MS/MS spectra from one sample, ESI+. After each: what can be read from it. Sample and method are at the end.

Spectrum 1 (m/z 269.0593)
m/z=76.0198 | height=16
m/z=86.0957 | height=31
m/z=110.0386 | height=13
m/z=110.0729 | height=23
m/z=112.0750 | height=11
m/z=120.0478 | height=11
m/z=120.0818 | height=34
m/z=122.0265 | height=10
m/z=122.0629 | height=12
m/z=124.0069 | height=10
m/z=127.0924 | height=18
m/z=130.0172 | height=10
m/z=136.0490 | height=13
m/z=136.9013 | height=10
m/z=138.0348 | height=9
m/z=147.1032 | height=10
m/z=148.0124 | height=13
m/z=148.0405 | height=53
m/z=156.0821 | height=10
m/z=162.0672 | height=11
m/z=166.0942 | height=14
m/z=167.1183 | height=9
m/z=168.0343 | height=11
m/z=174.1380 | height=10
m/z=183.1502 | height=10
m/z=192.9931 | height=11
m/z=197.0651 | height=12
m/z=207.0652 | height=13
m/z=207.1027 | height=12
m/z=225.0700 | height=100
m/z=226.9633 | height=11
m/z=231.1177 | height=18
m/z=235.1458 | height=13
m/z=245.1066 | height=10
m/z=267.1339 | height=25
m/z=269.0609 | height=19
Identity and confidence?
Neutral losses: CO2 to 225.0700. C11H13N2O4S+; most likely C11H12N2O4S as [M+H]+. No structure assigned. This scan alone may not settle the call. RT = 1.8 min

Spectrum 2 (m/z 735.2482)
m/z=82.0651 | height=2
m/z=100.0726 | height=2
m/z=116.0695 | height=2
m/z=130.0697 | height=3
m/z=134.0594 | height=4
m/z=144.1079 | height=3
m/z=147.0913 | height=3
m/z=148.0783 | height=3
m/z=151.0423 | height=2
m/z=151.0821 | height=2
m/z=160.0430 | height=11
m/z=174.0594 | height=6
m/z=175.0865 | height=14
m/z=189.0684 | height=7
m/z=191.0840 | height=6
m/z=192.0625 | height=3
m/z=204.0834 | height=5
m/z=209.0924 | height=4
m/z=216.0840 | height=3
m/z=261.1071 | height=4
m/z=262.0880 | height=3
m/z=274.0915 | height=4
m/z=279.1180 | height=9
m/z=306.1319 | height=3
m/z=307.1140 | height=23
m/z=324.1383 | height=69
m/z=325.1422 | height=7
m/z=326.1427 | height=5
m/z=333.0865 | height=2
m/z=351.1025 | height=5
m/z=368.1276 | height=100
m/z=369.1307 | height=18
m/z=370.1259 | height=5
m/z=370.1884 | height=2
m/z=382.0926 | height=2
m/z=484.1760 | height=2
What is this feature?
Tentative composition C32H43N6O10S2+. RT = 1.9 min

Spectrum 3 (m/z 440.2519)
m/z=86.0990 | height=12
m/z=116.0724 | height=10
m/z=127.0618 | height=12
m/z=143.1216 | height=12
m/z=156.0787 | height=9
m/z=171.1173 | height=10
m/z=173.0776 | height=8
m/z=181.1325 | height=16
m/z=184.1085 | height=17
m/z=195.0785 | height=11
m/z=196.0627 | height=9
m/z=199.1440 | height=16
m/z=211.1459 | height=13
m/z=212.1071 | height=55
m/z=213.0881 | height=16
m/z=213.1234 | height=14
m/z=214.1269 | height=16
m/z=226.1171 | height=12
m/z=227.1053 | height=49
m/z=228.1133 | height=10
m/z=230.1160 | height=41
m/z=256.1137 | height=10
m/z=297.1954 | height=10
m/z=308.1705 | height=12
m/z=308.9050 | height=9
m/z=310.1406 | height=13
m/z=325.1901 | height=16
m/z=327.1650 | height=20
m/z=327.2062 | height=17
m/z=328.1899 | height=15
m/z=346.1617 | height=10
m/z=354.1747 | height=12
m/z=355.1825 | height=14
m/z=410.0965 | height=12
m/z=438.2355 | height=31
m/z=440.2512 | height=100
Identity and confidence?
C20H34N5O6+; most likely C20H33N5O6 as [M+H]+. No structure assigned. This scan alone may not settle the call. RT = 1.9 min

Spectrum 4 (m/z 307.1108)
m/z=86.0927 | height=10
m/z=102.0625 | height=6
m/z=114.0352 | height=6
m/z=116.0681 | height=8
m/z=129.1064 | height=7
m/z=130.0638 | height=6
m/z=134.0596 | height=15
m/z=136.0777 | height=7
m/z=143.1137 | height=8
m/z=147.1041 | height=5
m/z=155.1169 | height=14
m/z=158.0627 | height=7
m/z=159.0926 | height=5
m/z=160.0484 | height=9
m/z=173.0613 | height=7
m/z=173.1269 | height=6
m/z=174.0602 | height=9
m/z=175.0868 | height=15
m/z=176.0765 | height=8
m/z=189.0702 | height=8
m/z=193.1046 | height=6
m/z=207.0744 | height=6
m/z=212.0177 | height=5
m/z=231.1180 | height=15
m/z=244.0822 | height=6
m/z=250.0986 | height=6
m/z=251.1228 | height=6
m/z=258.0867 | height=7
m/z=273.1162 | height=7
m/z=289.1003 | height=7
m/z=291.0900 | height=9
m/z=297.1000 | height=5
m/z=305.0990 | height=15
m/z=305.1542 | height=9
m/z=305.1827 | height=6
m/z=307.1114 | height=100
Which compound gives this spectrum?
Neutral losses: H2O to 289.1003. C15H19N2O3S+; most likely C15H18N2O3S as [M+H]+. No structure assigned. This scan alone may not settle the call. RT = 1.9 min

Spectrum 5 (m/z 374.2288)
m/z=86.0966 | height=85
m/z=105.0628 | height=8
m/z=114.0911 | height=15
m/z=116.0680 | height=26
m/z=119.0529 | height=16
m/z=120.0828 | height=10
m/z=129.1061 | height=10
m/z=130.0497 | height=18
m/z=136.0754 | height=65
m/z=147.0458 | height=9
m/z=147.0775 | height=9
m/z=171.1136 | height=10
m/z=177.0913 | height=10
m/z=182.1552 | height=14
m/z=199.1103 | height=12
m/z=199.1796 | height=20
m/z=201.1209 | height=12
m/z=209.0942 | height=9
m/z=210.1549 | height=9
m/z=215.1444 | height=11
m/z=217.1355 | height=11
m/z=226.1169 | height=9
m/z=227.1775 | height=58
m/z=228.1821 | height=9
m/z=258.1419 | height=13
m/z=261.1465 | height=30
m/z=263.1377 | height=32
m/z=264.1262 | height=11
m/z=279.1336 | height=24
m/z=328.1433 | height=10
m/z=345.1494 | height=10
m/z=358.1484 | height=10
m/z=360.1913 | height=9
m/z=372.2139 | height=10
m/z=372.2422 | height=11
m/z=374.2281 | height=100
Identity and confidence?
C17H32N3O6+; most likely C17H31N3O6 as [M+H]+. No structure assigned. This scan alone may not settle the call. RT = 2.0 min.
Possible structures for C17H31N3O6 [M+H]+ (probability): Leu-Leu-Glu, CC(C)CC(N)C(=O)NC(CC(C)C)C(=O)NC(CCC(=O)O)C(=O)O: 24%; Ile-Ile-Glu, CCC(C)C(N)C(=O)NC(C(=O)NC(CCC(=O)O)C(=O)O)C(C)CC: 8%; Ile-Leu-Glu, CCC(C)C(N)C(=O)NC(CC(C)C)C(=O)NC(CCC(=O)O)C(=O)O: 8%; Leu-Ile-Glu, CCC(C)C(NC(=O)C(N)CC(C)C)C(=O)NC(CCC(=O)O)C(=O)O: 5%; something else: 55%

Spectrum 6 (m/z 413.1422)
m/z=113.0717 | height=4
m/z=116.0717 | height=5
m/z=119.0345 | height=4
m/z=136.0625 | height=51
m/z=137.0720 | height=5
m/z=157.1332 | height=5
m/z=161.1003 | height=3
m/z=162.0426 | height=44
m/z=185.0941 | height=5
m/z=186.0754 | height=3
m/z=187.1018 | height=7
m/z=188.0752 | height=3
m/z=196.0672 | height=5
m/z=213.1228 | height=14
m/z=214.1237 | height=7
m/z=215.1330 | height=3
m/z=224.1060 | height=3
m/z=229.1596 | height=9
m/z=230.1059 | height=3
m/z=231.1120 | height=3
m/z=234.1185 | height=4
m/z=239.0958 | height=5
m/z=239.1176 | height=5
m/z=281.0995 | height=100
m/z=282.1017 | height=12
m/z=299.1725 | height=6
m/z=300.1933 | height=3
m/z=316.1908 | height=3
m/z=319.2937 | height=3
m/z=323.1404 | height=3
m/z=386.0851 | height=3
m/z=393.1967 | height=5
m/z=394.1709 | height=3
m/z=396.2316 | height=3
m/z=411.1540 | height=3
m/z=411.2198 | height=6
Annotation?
Neutral losses: C5H8O4 to 281.0995. [M+H]+ of C15H20N6O8, probably N6-Threonylcarbamoyladenosine, CC(O)C(NC(=O)Nc1ncnc2c1ncn2C1OC(CO)C(O)C1O)C(=O)O. RT = 2.0 min.
Possible structures for C15H20N6O8 [M+H]+ (probability): N6-Threonylcarbamoyladenosine, CC(O)C(NC(=O)Nc1ncnc2c1ncn2C1OC(CO)C(O)C1O)C(=O)O: 76%; CC(O)C(NC(=O)N(c1ncnc2nc[nH]c12)C1OC(CO)C(O)C1O)C(=O)O: 6%; something else: 18%

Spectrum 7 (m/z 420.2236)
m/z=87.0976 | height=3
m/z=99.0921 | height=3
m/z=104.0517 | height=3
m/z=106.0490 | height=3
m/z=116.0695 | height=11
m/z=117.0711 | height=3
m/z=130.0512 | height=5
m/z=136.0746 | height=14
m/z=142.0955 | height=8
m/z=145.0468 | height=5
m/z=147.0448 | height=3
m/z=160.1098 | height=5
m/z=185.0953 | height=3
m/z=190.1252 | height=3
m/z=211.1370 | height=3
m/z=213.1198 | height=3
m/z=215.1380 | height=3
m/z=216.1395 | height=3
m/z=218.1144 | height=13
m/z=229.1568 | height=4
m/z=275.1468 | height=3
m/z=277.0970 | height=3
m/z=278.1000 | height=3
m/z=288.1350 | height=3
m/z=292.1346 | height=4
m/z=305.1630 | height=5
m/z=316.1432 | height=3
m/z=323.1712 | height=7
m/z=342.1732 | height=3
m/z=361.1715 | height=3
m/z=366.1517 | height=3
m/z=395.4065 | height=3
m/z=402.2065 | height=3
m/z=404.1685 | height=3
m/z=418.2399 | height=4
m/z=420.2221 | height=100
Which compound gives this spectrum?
C20H30N5O5+; most likely C20H29N5O5 as [M+H]+. No structure assigned. This scan alone may not settle the call. RT = 2.1 min.
Possible structures for C20H29N5O5 [M+H]+ (probability): NC(N)=NCCCCC(=O)NC(Cc1ccc(O)cc1)C(=O)N1CCCC1C(=O)O (in silico): 16%; something else: 84%

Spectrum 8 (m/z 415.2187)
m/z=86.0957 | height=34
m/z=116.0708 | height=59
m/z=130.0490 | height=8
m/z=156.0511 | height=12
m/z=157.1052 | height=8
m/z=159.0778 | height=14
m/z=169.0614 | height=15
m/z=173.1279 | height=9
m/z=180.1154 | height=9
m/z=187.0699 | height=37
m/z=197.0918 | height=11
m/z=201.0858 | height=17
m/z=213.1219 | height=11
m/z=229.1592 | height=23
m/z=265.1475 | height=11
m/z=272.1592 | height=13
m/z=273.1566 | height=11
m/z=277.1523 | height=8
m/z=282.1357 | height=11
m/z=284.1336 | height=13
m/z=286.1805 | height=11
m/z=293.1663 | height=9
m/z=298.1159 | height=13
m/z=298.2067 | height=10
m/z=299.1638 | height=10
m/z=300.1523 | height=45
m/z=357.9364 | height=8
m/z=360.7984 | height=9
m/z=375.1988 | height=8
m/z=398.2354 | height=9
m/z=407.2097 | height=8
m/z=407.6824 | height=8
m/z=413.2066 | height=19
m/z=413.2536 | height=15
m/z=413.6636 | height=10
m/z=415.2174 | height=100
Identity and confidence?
C18H31N4O7+; most likely C18H30N4O7 as [M+H]+. No structure assigned. Likely class: Polypeptides. This scan alone may not settle the call. RT = 2.2 min

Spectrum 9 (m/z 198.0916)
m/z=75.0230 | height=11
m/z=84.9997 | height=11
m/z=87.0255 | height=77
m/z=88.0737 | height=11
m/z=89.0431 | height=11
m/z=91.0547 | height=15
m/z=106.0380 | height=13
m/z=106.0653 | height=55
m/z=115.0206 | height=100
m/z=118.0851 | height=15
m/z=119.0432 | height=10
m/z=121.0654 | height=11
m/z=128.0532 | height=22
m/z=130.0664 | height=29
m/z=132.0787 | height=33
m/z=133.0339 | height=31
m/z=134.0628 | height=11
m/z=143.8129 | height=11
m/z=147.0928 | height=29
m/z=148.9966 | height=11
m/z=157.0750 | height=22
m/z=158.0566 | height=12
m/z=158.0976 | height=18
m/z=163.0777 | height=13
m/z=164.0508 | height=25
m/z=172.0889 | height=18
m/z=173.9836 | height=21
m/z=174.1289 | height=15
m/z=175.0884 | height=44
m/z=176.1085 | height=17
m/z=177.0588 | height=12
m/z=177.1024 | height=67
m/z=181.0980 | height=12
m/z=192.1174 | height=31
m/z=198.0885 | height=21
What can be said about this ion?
Small ions: 118.0851 C5H12NO2+, 91.0547 C7H7+. No formula scored well. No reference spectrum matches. RT = 2.3 min

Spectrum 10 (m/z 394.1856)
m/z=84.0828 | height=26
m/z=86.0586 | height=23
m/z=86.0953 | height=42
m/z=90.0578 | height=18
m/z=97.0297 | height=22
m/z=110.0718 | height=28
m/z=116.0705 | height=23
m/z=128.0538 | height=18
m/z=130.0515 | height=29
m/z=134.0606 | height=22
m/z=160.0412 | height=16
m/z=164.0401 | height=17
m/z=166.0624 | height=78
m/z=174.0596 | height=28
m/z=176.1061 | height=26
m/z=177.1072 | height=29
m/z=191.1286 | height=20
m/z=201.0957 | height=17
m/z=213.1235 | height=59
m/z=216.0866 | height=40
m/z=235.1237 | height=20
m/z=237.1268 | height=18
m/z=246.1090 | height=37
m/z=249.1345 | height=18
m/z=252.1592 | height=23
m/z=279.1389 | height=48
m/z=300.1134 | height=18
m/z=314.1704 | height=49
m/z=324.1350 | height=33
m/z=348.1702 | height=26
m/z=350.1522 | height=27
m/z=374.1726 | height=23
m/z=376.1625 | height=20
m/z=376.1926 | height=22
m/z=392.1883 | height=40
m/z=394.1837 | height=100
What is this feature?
Small ions: 116.0705 C5H10NO2+, 86.0953 C5H12N+, 86.0586 C4H8NO+. Commonly read as 86.0953 (leucine or isoleucine immonium), though other structures fit. No formula scored well. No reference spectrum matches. RT = 2.3 min

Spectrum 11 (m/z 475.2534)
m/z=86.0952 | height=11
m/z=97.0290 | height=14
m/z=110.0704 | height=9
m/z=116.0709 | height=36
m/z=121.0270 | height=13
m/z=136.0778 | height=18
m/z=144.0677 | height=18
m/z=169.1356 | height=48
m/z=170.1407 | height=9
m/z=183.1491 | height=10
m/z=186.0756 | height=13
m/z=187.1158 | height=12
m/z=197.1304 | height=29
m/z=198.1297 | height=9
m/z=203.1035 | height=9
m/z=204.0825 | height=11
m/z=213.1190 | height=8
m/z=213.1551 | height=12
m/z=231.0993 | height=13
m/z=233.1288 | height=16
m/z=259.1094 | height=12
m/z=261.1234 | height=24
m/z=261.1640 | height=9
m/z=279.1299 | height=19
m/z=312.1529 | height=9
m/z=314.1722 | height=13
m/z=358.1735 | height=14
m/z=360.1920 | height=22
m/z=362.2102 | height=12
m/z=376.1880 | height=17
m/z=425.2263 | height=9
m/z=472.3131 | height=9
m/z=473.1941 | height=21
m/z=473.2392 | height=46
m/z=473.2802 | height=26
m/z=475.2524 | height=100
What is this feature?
C24H35N4O6+; most likely C24H34N4O6 as [M+H]+. No structure assigned. This scan alone may not settle the call. RT = 2.3 min.
Possible structures for C24H34N4O6 [M+H]+ (probability): CC(C)C(N)C(=O)N1CCCC1C(=O)NC(Cc1ccc(O)cc1)C(=O)N1CCCC1C(=O)O (in silico): 7%; CC(C)C(NC(=O)C1CCCN1C(=O)C(N)Cc1ccc(O)cc1)C(=O)N1CCCC1C(=O)O (in silico): 3%; CC(C)C(NC(=O)C1CCCN1)C(=O)NC(Cc1ccc(O)cc1)C(=O)N1CCCC1C(=O)O (in silico): 3%; something else: 87%

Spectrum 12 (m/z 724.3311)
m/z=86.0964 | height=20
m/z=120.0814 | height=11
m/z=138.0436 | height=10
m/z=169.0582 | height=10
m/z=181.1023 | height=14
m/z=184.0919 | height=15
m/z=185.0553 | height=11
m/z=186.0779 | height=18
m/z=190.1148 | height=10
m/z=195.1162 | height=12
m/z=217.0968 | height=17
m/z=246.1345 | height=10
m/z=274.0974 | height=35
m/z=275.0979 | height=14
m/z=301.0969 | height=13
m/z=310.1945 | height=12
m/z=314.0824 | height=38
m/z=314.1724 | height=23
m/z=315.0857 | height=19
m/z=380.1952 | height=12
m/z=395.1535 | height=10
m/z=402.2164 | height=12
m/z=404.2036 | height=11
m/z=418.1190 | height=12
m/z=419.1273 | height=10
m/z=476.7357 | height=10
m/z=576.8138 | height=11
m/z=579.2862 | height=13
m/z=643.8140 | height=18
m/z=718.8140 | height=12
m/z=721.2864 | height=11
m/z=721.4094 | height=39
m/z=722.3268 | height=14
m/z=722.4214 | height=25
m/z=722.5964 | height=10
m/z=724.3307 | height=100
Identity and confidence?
Small ions: 120.0814 C8H10N+, 86.0964 C5H12N+. Commonly read as 120.0814 (phenylalanine immonium), 86.0964 (leucine or isoleucine immonium), though other structures fit. No formula scored well. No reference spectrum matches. RT = 2.3 min

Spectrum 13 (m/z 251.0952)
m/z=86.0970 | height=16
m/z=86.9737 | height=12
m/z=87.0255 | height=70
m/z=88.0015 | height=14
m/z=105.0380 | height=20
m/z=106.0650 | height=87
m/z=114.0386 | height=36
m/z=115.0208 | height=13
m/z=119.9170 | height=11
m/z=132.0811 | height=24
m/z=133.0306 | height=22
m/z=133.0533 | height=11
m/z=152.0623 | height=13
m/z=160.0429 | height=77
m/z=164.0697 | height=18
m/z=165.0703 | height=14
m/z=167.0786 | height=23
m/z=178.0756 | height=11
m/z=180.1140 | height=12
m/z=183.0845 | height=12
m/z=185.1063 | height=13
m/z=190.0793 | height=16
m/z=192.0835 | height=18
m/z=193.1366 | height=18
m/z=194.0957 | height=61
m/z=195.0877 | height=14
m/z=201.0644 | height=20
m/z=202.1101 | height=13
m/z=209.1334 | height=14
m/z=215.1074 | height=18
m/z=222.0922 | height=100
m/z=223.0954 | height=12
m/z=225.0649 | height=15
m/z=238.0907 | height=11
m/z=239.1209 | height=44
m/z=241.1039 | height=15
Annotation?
Neutral losses: C6H10O4 to 105.0380. Small ions: 132.0811 C9H10N+, 86.0970 C5H12N+. Commonly read as 86.0970 (leucine or isoleucine immonium), though other structures fit. Candidate ion formulas, none certain: C11H15N4OS+ (score 0.23, explains 61%). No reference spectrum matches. RT = 2.4 min

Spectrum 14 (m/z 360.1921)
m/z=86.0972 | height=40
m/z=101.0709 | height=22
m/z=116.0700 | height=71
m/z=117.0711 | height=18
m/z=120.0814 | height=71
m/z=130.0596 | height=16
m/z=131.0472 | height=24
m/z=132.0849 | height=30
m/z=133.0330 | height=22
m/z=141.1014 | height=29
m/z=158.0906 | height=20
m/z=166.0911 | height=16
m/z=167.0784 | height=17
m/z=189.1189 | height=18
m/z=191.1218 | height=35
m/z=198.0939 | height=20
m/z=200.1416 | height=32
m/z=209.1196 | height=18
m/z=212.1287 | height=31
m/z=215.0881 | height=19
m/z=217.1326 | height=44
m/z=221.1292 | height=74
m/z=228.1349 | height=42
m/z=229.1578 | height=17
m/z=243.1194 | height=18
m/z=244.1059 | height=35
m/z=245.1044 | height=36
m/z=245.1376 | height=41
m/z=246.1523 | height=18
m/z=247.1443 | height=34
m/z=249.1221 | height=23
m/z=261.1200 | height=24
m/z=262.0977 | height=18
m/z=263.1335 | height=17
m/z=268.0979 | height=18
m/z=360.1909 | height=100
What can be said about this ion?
[M+H]+ of C19H25N3O4; a weak lead is Pro-Phe-Pro, O=C(NC(Cc1ccccc1)C(=O)N1CCCC1C(=O)O)C1CCCN1 or something close to it. This scan alone may not settle the call. RT = 2.4 min.
Possible structures for C19H25N3O4 [M+H]+ (probability): Pro-Phe-Pro, O=C(NC(Cc1ccccc1)C(=O)N1CCCC1C(=O)O)C1CCCN1: 32%; something else: 68%

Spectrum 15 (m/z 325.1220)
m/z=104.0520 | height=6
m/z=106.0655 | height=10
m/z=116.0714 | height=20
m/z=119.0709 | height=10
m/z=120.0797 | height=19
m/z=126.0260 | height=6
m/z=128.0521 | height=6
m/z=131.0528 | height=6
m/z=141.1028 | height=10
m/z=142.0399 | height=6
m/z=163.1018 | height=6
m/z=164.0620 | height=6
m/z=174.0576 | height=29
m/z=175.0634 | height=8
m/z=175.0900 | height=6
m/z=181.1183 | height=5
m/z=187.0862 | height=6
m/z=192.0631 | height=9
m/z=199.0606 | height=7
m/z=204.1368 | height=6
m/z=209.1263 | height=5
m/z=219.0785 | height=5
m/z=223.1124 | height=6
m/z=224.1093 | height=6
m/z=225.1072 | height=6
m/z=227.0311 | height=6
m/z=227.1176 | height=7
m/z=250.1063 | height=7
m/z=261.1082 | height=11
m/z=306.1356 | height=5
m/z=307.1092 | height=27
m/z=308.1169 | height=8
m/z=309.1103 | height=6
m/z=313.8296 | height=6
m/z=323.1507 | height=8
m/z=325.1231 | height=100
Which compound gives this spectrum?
Neutral losses: H2O to 307.1092, CH2O2 + H2O to 261.1082. Tentative composition C15H21N2O4S+. This scan alone may not settle the call. RT = 2.5 min

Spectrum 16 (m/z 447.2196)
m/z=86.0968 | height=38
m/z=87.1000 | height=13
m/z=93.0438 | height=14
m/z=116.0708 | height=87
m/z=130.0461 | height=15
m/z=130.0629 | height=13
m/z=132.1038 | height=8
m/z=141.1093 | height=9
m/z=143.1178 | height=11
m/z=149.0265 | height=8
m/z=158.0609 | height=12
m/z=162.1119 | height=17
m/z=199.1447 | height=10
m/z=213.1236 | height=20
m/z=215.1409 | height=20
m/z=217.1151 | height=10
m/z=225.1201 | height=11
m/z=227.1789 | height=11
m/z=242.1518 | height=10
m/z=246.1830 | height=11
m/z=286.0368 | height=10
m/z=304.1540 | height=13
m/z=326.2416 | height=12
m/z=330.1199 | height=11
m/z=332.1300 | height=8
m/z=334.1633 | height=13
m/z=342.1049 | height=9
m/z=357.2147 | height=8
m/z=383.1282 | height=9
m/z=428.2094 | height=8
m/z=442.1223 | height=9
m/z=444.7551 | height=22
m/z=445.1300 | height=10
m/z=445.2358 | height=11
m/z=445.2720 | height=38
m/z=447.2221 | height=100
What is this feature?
Tentative composition C20H32N4NaO6+. Another ion of the same compound would help confirm this. RT = 2.5 min

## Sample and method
Organism: Mus musculus
Acquired on: maXis
Study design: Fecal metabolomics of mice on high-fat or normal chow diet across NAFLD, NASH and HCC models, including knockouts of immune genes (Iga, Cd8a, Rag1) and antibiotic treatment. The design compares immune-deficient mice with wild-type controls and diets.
Sample metadata: material: feces; health: NASH, obesity, ABX; extract: ethanol-water (9:1); treatment: high-fat diet; method: reverse phase C18, ESI positive, maXis Impact HD; time: 6 months; strain: C57Bl/6; antibiotics: ampicillin, vancomycin, neomycin, metronidazole
Data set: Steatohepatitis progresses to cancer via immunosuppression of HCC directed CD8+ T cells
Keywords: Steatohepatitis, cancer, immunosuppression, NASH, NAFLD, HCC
